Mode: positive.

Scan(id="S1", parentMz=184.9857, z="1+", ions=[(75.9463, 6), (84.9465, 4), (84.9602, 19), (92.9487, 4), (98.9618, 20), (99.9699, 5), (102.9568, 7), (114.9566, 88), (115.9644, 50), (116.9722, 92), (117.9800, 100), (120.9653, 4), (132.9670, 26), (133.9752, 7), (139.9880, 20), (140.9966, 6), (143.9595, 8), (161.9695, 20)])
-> Reads as inorganic or metal-containing ion. tR 6.5 min.

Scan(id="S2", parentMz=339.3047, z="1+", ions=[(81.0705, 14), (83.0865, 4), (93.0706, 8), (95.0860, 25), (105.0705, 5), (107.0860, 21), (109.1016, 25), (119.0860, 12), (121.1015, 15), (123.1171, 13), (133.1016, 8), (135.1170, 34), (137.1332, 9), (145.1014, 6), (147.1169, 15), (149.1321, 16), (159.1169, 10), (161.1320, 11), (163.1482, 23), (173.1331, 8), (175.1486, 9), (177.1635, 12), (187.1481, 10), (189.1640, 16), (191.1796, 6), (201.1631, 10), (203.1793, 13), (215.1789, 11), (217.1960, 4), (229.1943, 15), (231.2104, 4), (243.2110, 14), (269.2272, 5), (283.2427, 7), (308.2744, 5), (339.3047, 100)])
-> Ion formula probably C25H39+. tR 6.5 min.
Ranked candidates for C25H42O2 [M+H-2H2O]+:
0.11 CC(=CCCC(C)C1CCC2(C)CC3(O)C(C)CCC3C(C)=CCC12)CO
0.04 CC(=CCCC(C)C1(O)CCC(C)=CCC=C(C)CCC=C(C)CC1)CO
0.85 other
Assigned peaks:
339.3047: C25H39+ (precursor)
283.2427: C21H31+ loss of C4H8
269.2272: C20H29+ loss of C5H10
243.2110: C18H27+ loss of C7H12
231.2104: C17H27+
217.1960: C16H25+
203.1793: C15H23+
191.1796: C14H23+
189.1640: C14H21+
187.1481: C14H19+
177.1635: C13H21+
175.1486: C13H19+
173.1331: C13H17+
163.1482: C12H19+
161.1320: C12H17+
159.1169: C12H15+
149.1321: C11H17+
147.1169: C11H15+
145.1014: C11H13+
137.1332: C10H17+
135.1170: C10H15+
133.1016: C10H13+
123.1171: C9H15+
121.1015: C9H13+
119.0860: C9H11+
109.1016: C8H13+
107.0860: C8H11+
105.0705: C8H9+
95.0860: C7H11+
93.0706: C7H9+
83.0865: C6H11+
81.0705: C6H9+

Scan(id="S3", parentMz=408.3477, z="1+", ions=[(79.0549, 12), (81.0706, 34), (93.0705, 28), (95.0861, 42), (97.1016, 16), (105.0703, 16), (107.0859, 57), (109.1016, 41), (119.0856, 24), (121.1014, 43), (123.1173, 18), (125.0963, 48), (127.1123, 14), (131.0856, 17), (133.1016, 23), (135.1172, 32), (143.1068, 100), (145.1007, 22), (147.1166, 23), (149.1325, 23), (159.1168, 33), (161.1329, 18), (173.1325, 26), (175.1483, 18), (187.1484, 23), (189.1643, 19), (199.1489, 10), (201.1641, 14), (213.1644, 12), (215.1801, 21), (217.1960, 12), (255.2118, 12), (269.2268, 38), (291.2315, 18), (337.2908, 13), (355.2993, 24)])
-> Ion formula probably C25H46NO3+. tR 6.9 min.
Assigned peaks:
355.2993: C25H39O+ loss of 2 H2O + NH3
337.2908: C25H37+ loss of H9NO3
217.1960: C16H25+
215.1801: C16H23+
213.1644: C16H21+
201.1641: C15H21+
199.1489: C15H19+
189.1643: C14H21+
187.1484: C14H19+
175.1483: C13H19+
173.1325: C13H17+
161.1329: C12H17+
159.1168: C12H15+
149.1325: C11H17+
147.1166: C11H15+
145.1007: C11H13+
143.1068: C8H15O2+
135.1172: C10H15+
133.1016: C10H13+
131.0856: C10H11+
127.1123: C8H15O+
125.0963: C8H13O+
123.1173: C9H15+
121.1014: C9H13+
119.0856: C9H11+
109.1016: C8H13+
107.0859: C8H11+
105.0703: C8H9+
97.1016: C7H13+
95.0861: C7H11+
93.0705: C7H9+
81.0706: C6H9+
79.0549: C6H7+

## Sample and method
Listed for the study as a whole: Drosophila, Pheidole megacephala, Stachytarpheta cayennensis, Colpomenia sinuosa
Instrument: Q Exactive
Sample metadata: method: C18 reverse phase, positive mode, Q Exactive; latitude and longitude as deposited: 21.62 N, 158.02 W; extract: methanol-water (7:3)
Study: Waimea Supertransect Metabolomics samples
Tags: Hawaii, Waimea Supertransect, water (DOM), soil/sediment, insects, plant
